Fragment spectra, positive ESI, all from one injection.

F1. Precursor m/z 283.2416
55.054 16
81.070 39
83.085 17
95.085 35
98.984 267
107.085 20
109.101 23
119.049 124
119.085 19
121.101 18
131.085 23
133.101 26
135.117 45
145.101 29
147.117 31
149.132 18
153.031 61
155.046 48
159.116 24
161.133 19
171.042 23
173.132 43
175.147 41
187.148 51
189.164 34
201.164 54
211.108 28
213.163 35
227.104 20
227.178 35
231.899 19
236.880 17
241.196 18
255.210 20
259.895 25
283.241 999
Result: Composition C21H31+; not identified further. Another ion of the same compound would help confirm this. It comes off at 13.7 min.

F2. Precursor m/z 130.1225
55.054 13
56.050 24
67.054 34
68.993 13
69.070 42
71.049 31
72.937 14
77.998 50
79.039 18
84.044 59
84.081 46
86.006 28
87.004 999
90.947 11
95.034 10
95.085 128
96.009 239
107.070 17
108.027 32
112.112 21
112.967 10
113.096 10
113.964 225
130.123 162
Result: Composition C7H16NO+; not identified further. Much of the strong signal is not assigned to this ion. It comes off at 13.7 min.

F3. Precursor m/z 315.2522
67.054 688 C5H7+
69.070 338 C5H9+
71.086 409 C5H11+
79.054 300 C6H7+
81.070 300 C6H9+
93.070 410 C7H9+
95.085 754 C7H11+
97.065 255 C6H9O+
99.080 439 C6H11O+
105.070 268 C8H9+
107.085 246 C8H11+
109.101 658 C8H13+
121.101 529 C9H13+
123.080 316 C8H11O+
131.085 333 C10H11+
133.101 412 C10H13+
135.117 334 C10H15+
143.085 274 C11H11+
147.080 253 C10H11O+
151.111 400 C10H15O+
159.117 294 C12H15+
161.132 260 C12H17+
165.127 366 C11H17O+
171.117 237 C13H15+
173.132 242 C13H17+
184.074 248
185.132 308
199.112 374
201.090 491
201.163 277 C15H21+
269.189 454
277.215 999
279.176 282
279.232 526 C18H31O2+ (loss of 2 H2O)
297.184 784
297.221 802
Result: Composition C18H35O4+; not identified further. Confidence 0.96. It comes off at 13.7 min.

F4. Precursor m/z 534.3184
86.096 67 C5H12N+
89.060 11
104.107 348 C5H14NO+
125.000 14
128.880 11
184.073 999 C5H15NO4P+
185.077 23
190.971 11
223.084 11
265.170 11
332.991 13
337.299 12
337.342 11
393.261 15
445.794 11
460.000 11
460.287 57
474.143 13
475.240 37
484.159 13
498.212 13
516.311 25
534.317 199 precursor
Result: Likely the lipid PC 18:2 (C26H48NO8P, [M+H]+). Confidence 0.87. It comes off at 13.7 min.

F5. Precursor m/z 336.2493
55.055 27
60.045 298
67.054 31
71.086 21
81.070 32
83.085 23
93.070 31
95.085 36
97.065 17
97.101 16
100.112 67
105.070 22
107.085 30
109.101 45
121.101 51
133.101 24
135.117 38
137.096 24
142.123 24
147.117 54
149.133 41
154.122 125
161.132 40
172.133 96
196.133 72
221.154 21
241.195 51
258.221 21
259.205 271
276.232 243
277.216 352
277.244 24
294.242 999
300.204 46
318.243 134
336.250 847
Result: By mass alone: 172.133 C9H18NO2+, 154.122 C9H16NO+, 121.101 C9H13+, 100.112 C6H14N+, 60.045 C2H6NO+. No confident formula. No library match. It comes off at 13.8 min.

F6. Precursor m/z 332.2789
58.063 54
58.065 251
81.069 45 C6H9+
85.065 46 C5H9O+
91.054 999 C7H7+
95.085 56 C7H11+
108.089 50
122.105 54
240.244 52
240.268 945 C16H34N+ (loss of C2H4O4)
272.209 53
278.220 111
294.213 68
296.209 114
314.185 49
314.219 108
Result: Best ion formula, uncertain: C18H38NO4+. Another ion of the same compound would help confirm this. Confidence 0.89. It comes off at 13.8 min.

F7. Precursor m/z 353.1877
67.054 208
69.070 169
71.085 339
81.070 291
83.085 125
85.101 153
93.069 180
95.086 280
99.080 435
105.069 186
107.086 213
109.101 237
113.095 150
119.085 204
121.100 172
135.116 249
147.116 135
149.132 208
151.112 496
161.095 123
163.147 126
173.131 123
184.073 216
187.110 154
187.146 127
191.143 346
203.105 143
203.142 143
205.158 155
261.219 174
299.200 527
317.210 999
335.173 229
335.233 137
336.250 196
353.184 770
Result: By mass alone: 163.147 C12H19+, 151.112 C10H15O+, 149.132 C11H17+, 135.116 C10H15+, 121.100 C9H13+, 119.085 C9H11+, 109.101 C8H13+, 107.086 C8H11+, 105.069 C8H9+, 99.080 C6H11O+, 95.086 C7H11+, 93.069 C7H9+, 85.101 C6H13+, 83.085 C6H11+, 81.070 C6H9+, 71.085 C5H11+, 69.070 C5H9+, 67.054 C5H7+. No confident formula. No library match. It comes off at 13.8 min.

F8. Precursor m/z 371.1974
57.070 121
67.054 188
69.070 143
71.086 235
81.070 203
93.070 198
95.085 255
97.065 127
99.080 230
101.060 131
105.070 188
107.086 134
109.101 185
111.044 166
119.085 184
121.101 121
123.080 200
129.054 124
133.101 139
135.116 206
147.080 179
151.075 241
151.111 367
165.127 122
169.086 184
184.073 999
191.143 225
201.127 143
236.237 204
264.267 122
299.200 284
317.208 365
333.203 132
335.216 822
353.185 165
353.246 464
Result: By mass alone: 169.086 C9H13O3+, 165.127 C11H17O+, 151.111 C10H15O+, 135.116 C10H15+, 133.101 C10H13+, 129.054 C6H9O3+, 123.080 C8H11O+, 121.101 C9H13+, 119.085 C9H11+, 111.044 C6H7O2+, 109.101 C8H13+, 107.086 C8H11+, 105.070 C8H9+, 101.060 C5H9O2+, 99.080 C6H11O+, 97.065 C6H9O+, 95.085 C7H11+, 93.070 C7H9+, 81.070 C6H9+, 71.086 C5H11+, 69.070 C5H9+, 67.054 C5H7+, 57.070 C4H9+. No confident formula. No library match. It comes off at 13.8 min.

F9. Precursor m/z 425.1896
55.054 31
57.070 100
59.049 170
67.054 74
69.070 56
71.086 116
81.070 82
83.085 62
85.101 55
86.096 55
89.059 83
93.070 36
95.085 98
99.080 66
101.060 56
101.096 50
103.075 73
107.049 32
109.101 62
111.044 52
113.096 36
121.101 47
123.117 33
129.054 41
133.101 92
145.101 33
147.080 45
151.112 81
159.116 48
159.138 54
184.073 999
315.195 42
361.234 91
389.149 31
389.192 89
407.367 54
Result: By mass alone: 159.138 C9H19O2+, 151.112 C10H15O+, 133.101 C10H13+, 111.044 C6H7O2+, 109.101 C8H13+, 103.075 C5H11O2+, 101.060 C5H9O2+, 99.080 C6H11O+, 95.085 C7H11+, 89.059 C4H9O2+, 86.096 C5H12N+, 85.101 C6H13+, 83.085 C6H11+, 81.070 C6H9+, 71.086 C5H11+, 69.070 C5H9+, 67.054 C5H7+, 59.049 C3H7O+, 57.070 C4H9+. No confident formula. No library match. It comes off at 13.8 min.

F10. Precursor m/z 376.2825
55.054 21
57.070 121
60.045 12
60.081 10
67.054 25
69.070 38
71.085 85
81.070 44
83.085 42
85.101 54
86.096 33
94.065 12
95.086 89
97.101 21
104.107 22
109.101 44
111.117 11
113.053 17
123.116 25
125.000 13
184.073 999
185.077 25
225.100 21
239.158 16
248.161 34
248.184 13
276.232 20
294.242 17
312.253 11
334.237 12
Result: By mass alone: 95.086 C7H11+, 85.101 C6H13+, 71.085 C5H11+, 57.070 C4H9+. No confident formula. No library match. It comes off at 13.9 min.

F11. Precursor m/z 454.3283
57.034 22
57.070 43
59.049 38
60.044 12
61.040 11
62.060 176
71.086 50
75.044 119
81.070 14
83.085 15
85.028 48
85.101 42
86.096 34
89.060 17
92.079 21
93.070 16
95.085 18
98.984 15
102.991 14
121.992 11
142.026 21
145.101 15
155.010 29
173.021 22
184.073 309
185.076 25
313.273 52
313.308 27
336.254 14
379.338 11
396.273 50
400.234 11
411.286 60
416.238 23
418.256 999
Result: Ion C22H49NO6P+, likely [M+H]+ of C22H48NO6P; structure open. Much of the strong signal is not assigned to this ion. It comes off at 13.9 min.

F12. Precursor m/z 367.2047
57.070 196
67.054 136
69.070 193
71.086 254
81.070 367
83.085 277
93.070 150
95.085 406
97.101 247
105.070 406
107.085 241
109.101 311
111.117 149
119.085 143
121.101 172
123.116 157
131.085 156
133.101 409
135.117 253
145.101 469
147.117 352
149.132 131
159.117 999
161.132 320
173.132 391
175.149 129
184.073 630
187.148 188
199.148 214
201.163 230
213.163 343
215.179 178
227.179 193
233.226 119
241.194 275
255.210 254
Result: By mass alone: 173.132 C13H17+, 161.132 C12H17+, 159.117 C12H15+, 149.132 C11H17+, 147.117 C11H15+, 145.101 C11H13+, 135.117 C10H15+, 133.101 C10H13+, 131.085 C10H11+, 123.116 C9H15+, 121.101 C9H13+, 119.085 C9H11+, 111.117 C8H15+, 109.101 C8H13+, 107.085 C8H11+, 105.070 C8H9+, 97.101 C7H13+, 95.085 C7H11+, 93.070 C7H9+, 83.085 C6H11+, 81.070 C6H9+, 71.086 C5H11+, 69.070 C5H9+, 67.054 C5H7+, 57.070 C4H9+. No confident formula. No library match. It comes off at 13.9 min.

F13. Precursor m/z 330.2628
55.055 79 C4H7+
67.054 67 C5H7+
69.070 75 C5H9+
71.086 67 C5H11+
81.070 67 C6H9+
83.085 63 C6H11+
92.081 96
95.085 69 C7H11+
97.101 128 C7H13+
98.984 999
99.080 79 C6H11O+
107.085 107 C8H11+
109.101 69 C8H13+
111.080 72 C7H11O+
121.101 91 C9H13+
125.096 330 C8H13O+
135.080 55 C9H11O+
138.150 57
151.110 79
171.101 110 C9H15O3+
174.992 192
184.075 59
189.112 702 C9H17O4+
219.169 52
258.193 83
276.204 156
277.216 423 C18H29O2+ (loss of 2 H2O + NH3)
289.140 63
294.214 256
296.092 61
Result: Ion C18H36NO4+, likely [M+NH4]+ of C18H32O4; structure open. Confidence 0.90. It comes off at 13.9 min.

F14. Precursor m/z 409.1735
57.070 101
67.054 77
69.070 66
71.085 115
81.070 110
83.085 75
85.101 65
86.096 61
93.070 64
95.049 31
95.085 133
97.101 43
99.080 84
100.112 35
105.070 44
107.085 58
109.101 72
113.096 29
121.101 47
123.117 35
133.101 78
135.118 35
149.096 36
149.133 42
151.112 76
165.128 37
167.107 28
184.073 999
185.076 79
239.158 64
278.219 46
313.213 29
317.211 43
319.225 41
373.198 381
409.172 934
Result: Mass differences fit HCl to 373.198. By mass alone: 151.112 C10H15O+, 133.101 C10H13+, 109.101 C8H13+, 107.085 C8H11+, 99.080 C6H11O+, 95.085 C7H11+, 93.070 C7H9+, 86.096 C5H12N+, 85.101 C6H13+, 83.085 C6H11+, 81.070 C6H9+, 71.085 C5H11+, 69.070 C5H9+, 67.054 C5H7+, 57.070 C4H9+. No confident formula. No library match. It comes off at 13.9 min.

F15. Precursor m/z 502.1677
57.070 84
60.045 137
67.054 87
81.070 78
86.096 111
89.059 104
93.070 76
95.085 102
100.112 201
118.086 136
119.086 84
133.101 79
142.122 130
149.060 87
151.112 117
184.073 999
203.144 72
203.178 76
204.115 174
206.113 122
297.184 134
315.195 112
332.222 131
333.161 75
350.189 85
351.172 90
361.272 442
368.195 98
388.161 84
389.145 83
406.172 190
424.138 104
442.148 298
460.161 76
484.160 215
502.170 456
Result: Mass differences fit C2H4O2 to 442.148. By mass alone: 151.112 C10H15O+, 142.122 C8H16NO+, 133.101 C10H13+, 119.086 C9H11+, 118.086 C5H12NO2+, 100.112 C6H14N+, 95.085 C7H11+, 93.070 C7H9+, 89.059 C4H9O2+, 86.096 C5H12N+, 81.070 C6H9+, 67.054 C5H7+, 60.045 C2H6NO+, 57.070 C4H9+. No confident formula. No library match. It comes off at 13.9 min.

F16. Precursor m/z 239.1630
57.070 260 C4H9+
67.054 85 C5H7+
69.070 60 C5H9+
71.085 200 C5H11+
81.070 128 C6H9+
85.065 56 C5H9O+
85.101 105 C6H13+
89.060 53
92.080 89
95.085 200 C7H11+
97.101 50 C7H13+
99.091 87
105.070 54 C8H9+
109.101 103 C8H13+
119.086 64 C9H11+
123.081 50 C8H11O+
133.100 51 C10H13+
137.059 45 C8H9O2+
160.075 67
179.143 999 C12H19O+ (loss of C2H4O2)
198.186 56
203.143 63 C14H19O+ (loss of 2 H2O)
215.936 100
221.093 53
221.153 104 C14H21O2+ (loss of H2O)
239.161 243
Result: Ion C14H23O3+, likely [M+H]+ of C14H22O3; structure open. Confidence 0.84. It comes off at 14.0 min.

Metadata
Organism or sample type: Homo sapiens
Sample: method: LC-MS/MS positive, data-dependent MS2 setting IE2; material: cord serum
Study: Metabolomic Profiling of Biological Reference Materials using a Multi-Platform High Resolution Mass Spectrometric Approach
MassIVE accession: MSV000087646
